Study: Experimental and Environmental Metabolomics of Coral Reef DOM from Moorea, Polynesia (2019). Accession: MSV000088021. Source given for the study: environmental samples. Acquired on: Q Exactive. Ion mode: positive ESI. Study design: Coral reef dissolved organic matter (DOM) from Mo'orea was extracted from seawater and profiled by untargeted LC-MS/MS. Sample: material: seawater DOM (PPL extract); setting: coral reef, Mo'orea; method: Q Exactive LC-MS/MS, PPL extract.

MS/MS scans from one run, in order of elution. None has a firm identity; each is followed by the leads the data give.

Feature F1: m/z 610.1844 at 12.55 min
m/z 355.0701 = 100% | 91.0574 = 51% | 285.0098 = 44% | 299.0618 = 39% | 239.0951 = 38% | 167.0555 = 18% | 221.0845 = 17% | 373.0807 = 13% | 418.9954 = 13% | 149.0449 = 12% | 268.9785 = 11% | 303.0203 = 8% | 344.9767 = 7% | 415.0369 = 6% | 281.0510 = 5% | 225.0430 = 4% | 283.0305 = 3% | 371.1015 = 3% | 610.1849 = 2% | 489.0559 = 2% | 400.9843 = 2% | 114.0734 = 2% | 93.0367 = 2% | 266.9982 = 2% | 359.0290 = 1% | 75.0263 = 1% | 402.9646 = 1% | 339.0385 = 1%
Likely siloxane background ion.

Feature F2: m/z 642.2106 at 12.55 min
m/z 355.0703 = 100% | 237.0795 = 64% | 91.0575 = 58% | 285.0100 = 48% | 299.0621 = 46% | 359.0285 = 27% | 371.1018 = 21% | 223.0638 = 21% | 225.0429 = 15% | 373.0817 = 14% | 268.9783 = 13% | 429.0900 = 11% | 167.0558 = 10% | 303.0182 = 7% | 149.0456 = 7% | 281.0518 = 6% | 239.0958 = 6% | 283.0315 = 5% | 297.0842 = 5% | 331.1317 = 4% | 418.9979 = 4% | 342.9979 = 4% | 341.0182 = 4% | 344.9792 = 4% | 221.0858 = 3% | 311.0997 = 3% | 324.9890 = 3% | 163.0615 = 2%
Likely siloxane background ion.

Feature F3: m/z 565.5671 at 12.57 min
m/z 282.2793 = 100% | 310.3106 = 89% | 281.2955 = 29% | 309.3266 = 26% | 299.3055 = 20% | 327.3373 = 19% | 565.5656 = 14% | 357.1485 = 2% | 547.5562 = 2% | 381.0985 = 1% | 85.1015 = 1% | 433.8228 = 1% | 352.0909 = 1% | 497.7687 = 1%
[M+H]+ of C36H72N2O2; probably N-[2-(hexadecanoylamino)ethyl]octadecanamide, CCCCCCCCCCCCCCCCCC(=O)NCCNC(=O)CCCCCCCCCCCCCCC or a near isomer. Class: Fatty Acyls.
Peak assignments: 565.5656: precursor | 327.3373: C20H43N2O+ | 310.3106: C20H40NO+ | 309.3266: C20H41N2+ | 299.3055: C18H39N2O+ | 282.2793: C18H36NO+ | 281.2955: C18H37N2+
Ranked candidates for C36H72N2O2 [M+H]+: 73% N-[2-(hexadecanoylamino)ethyl]octadecanamide, CCCCCCCCCCCCCCCCCC(=O)NCCNC(=O)CCCCCCCCCCCCCCC | 27% none of these

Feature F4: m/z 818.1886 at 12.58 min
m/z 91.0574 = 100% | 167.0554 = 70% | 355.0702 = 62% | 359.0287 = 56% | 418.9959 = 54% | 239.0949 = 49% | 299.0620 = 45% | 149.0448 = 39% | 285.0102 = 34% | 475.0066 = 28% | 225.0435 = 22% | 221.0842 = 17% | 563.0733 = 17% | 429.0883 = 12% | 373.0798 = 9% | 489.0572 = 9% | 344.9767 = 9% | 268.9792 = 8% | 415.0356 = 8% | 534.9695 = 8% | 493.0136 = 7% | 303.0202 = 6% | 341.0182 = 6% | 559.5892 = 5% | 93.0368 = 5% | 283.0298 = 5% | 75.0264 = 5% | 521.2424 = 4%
Likely siloxane background ion.

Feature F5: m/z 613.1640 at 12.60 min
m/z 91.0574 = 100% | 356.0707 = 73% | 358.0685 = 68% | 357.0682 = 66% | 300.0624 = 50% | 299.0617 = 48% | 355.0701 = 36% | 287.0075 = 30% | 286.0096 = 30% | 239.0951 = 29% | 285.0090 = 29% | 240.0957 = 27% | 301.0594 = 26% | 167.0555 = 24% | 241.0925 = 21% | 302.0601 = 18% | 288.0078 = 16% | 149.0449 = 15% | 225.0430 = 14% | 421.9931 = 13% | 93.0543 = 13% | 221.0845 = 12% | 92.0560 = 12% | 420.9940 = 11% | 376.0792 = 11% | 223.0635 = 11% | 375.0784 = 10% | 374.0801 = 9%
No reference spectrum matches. No formula scored well. Fragments with one fitting formula: 149.0449 C5H9O5+, 93.0543 C3H9O3+.

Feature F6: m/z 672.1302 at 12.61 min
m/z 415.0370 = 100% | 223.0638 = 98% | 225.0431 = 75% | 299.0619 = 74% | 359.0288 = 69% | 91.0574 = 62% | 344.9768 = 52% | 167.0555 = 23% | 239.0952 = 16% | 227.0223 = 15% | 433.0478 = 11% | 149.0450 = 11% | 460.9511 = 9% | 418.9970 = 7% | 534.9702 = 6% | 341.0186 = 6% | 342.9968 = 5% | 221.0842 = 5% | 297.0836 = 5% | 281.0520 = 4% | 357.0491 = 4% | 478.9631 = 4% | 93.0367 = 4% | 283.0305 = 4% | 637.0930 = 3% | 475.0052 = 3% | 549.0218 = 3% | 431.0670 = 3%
Likely siloxane background ion.

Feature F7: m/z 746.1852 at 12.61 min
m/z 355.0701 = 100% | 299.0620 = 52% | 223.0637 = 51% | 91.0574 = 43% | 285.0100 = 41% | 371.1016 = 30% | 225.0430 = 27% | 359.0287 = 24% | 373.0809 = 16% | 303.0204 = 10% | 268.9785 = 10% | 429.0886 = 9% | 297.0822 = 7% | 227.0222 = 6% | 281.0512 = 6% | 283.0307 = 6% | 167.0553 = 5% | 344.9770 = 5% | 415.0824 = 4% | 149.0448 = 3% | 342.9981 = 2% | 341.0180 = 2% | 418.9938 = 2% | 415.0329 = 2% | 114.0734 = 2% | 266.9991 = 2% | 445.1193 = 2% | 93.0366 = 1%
Likely siloxane background ion.

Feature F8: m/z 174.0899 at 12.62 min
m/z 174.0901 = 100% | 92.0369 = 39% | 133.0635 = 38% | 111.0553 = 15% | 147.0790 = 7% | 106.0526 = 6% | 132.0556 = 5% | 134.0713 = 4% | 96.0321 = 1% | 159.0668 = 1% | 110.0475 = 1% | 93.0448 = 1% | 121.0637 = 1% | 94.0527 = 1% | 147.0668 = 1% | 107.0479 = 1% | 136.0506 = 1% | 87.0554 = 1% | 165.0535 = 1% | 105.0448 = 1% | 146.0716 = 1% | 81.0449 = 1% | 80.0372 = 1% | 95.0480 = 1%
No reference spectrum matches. No formula scored well. Neutral losses: HCN to 147.0790. Fragments with one fitting formula: 134.0713 C7H8N3+, 132.0556 C7H6N3+.

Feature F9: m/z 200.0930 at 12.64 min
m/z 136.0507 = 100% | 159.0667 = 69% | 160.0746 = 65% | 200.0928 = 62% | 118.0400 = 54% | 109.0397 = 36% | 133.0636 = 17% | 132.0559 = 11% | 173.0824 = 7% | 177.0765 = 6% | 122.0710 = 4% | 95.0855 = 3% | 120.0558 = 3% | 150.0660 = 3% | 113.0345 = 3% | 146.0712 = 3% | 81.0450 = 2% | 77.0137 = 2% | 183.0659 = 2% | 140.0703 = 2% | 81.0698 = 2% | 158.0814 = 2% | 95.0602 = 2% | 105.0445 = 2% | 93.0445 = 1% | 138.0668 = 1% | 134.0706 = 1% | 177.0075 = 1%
The ion is C10H10N5+.
Peak assignments: 200.0928: precursor | 173.0824: C9H9N4+ (HCN lost) | 160.0746: C8H8N4+• | 159.0667: C8H7N4+ (C2H3N lost) | 133.0636: C7H7N3+• | 132.0559: C7H6N3+ (C3H4N2 lost) | 118.0400: C6H4N3+ (C4H6N2 lost)

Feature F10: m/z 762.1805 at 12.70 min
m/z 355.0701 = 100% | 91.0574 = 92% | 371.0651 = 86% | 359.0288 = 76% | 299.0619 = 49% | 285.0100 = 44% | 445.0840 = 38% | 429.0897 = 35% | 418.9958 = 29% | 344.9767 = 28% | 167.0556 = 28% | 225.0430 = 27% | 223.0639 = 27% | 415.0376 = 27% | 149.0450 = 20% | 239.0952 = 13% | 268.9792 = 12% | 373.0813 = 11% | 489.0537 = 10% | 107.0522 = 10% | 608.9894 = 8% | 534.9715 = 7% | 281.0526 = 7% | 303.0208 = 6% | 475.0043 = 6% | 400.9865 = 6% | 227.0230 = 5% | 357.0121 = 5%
Likely siloxane background ion.

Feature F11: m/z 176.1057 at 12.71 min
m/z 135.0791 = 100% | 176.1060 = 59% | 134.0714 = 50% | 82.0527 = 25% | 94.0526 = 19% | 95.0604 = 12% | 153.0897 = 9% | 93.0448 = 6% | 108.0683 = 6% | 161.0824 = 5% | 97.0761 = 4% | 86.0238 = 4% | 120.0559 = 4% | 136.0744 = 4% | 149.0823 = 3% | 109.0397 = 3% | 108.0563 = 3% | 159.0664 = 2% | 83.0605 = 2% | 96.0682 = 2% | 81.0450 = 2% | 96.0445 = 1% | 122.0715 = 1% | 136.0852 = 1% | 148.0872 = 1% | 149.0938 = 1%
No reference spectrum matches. No formula scored well. Fragments with one fitting formula: 161.0824 C8H9N4+, 134.0714 C7H8N3+.

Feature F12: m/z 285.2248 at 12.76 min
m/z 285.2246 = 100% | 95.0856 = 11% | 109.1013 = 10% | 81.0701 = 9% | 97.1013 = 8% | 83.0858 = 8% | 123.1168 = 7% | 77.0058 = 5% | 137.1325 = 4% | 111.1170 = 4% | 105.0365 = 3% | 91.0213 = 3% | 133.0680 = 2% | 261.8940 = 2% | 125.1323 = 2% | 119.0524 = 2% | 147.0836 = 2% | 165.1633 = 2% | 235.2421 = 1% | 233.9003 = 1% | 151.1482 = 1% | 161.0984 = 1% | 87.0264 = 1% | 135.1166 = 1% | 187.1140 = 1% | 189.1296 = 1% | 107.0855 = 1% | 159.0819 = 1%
Ion C17H33OS+, likely [M+H]+ of C17H32OS; structure open.
Peak assignments: 285.2246: precursor | 235.2421: C17H31+ (H2OS lost) | 165.1633: C12H21+ (C5H12OS lost) | 151.1482: C11H19+ (C6H14OS lost) | 147.0836: C7H15OS+ (C10H18 lost) | 137.1325: C10H17+ (C7H16OS lost) | 135.1166: C10H15+ (C7H18OS lost) | 133.0680: C6H13OS+ (C11H20 lost) | 125.1323: C9H17+ (C8H16OS lost) | 123.1168: C9H15+ (C8H18OS lost) | 119.0524: C5H11OS+ (C12H22 lost) | 111.1170: C8H15+ (C9H18OS lost) | 109.1013: C8H13+ (C9H20OS lost) | 107.0855: C8H11+ (C9H22OS lost) | 105.0365: C4H9OS+ (C13H24 lost) | 97.1013: C7H13+ (C10H20OS lost) | 95.0856: C7H11+ (C10H22OS lost) | 91.0213: C3H7OS+ (C14H26 lost) | 87.0264: C4H7S+ (C13H26O lost) | 83.0858: C6H11+ | 81.0701: C6H9+ | 77.0058: C2H5OS+

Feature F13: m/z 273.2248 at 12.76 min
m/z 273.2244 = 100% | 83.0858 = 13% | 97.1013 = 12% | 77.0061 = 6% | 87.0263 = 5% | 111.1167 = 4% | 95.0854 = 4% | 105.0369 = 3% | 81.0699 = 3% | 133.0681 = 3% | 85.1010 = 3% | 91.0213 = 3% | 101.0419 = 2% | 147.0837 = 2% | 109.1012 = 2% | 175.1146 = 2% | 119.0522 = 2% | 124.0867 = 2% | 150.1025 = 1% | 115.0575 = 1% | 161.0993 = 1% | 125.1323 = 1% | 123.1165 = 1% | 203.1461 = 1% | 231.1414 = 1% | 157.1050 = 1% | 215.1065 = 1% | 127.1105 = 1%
Ion C16H33OS+, likely [M+H]+ of C16H32OS; structure open.
Peak assignments: 273.2244: precursor | 203.1461: C11H23OS+ (C5H10 lost) | 175.1146: C9H19OS+ (C7H14 lost) | 161.0993: C8H17OS+ (C8H16 lost) | 157.1050: C9H17S+ (C7H16O lost) | 147.0837: C7H15OS+ (C9H18 lost) | 133.0681: C6H13OS+ (C10H20 lost) | 125.1323: C9H17+ (C7H16OS lost) | 123.1165: C9H15+ (C7H18OS lost) | 119.0522: C5H11OS+ (C11H22 lost) | 115.0575: C6H11S+ (C10H22O lost) | 111.1167: C8H15+ (C8H18OS lost) | 109.1012: C8H13+ (C8H20OS lost) | 105.0369: C4H9OS+ (C12H24 lost) | 101.0419: C5H9S+ (C11H24O lost) | 97.1013: C7H13+ (C9H20OS lost) | 95.0854: C7H11+ (C9H22OS lost) | 91.0213: C3H7OS+ (C13H26 lost) | 87.0263: C4H7S+ (C12H26O lost) | 85.1010: C6H13+ (C10H20OS lost) | 83.0858: C6H11+ (C10H22OS lost) | 81.0699: C6H9+ (C10H24OS lost) | 77.0061: C2H5OS+ (C14H28 lost)

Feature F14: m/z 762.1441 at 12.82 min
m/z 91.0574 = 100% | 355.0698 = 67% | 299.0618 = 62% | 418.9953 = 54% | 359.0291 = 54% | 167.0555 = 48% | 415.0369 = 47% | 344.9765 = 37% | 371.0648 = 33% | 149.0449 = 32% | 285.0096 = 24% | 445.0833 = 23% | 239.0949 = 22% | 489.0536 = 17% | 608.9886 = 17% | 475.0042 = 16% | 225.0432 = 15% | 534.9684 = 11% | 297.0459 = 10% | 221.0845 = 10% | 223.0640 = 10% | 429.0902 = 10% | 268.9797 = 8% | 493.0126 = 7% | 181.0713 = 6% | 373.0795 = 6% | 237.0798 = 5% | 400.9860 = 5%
Likely siloxane background ion.

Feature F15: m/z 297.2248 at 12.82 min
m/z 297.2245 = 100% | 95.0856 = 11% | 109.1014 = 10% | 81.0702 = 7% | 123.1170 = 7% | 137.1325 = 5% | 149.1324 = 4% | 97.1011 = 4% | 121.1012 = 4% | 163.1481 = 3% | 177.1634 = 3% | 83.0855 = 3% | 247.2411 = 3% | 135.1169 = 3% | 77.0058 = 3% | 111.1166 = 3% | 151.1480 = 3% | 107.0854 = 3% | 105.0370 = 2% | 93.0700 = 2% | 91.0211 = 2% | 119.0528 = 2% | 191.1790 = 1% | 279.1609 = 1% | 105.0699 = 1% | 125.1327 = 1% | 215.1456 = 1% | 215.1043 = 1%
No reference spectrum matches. Candidate ion formulas, none certain: C18H33OS+, score 0.39. Fragments with one fitting formula: 163.1481 C12H19+, 151.1480 C11H19+, 149.1324 C11H17+, 137.1325 C10H17+, 135.1169 C10H15+, 125.1327 C9H17+, 123.1170 C9H15+, 121.1012 C9H13+, 111.1166 C8H15+, 109.1014 C8H13+, 107.0854 C8H11+, 97.1011 C7H13+, 95.0856 C7H11+, 93.0700 C7H9+, 83.0855 C6H11+, 81.0702 C6H9+.

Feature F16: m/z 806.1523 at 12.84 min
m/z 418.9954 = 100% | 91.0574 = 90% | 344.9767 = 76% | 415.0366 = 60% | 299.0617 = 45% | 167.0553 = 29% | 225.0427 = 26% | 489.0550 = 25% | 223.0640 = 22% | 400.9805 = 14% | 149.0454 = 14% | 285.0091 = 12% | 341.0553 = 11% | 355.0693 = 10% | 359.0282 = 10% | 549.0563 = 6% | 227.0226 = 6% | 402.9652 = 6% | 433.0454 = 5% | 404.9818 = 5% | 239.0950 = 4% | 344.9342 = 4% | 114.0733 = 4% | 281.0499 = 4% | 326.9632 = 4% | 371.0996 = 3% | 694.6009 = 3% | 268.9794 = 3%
Likely siloxane background ion.

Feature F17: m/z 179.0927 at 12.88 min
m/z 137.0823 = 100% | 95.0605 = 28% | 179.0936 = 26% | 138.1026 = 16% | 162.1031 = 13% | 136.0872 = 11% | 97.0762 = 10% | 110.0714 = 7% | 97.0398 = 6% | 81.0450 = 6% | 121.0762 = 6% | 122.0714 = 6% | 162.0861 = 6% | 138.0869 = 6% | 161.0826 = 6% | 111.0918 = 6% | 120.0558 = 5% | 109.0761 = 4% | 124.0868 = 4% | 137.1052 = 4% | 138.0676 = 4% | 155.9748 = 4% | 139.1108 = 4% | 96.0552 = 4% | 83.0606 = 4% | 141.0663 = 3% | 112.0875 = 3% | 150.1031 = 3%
Ion C8H11N4O+, likely [M+H]+ of C8H10N4O; structure open.
Peak assignments: 179.0936: precursor | 161.0826: C8H9N4+ (H2O lost) | 137.0823: C6H9N4+ (C2H2O lost) | 136.0872: C7H10N3+ (HNCO lost) | 124.0868: C6H10N3+ (C2HNO lost) | 122.0714: C6H8N3+ (C2H3NO lost) | 121.0762: C7H9N2+ (CH2N2O lost) | 120.0558: C6H6N3+ (C2H5NO lost) | 111.0918: C6H11N2+ (C2N2O lost) | 110.0714: C5H8N3+ (C3H3NO lost) | 109.0761: C6H9N2+ (C2H2N2O lost) | 97.0762: C5H9N2+ (C3H2N2O lost) | 97.0398: C4H5N2O+ (C4H6N2 lost) | 95.0605: C5H7N2+ (C3H4N2O lost) | 81.0450: C4H5N2+ (C4H6N2O lost)

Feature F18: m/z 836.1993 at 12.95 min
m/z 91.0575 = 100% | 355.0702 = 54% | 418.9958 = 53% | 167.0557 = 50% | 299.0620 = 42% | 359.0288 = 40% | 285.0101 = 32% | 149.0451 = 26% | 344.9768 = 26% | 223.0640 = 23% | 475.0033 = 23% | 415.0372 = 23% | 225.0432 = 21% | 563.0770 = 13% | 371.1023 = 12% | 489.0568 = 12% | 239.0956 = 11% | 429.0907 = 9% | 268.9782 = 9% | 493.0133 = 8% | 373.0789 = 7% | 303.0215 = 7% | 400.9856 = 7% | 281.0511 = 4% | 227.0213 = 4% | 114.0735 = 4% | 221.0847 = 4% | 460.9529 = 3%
Likely siloxane background ion.

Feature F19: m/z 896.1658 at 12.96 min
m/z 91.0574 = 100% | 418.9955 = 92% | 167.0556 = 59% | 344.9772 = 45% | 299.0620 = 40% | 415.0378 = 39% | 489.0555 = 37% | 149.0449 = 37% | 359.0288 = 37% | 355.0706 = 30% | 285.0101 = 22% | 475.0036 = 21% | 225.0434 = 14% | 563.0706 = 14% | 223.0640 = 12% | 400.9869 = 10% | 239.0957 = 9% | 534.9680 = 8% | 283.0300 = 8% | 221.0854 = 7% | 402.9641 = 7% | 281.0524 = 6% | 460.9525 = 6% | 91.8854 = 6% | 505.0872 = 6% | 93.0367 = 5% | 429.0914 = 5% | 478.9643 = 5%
Likely siloxane background ion. A better scan would help confirm this.
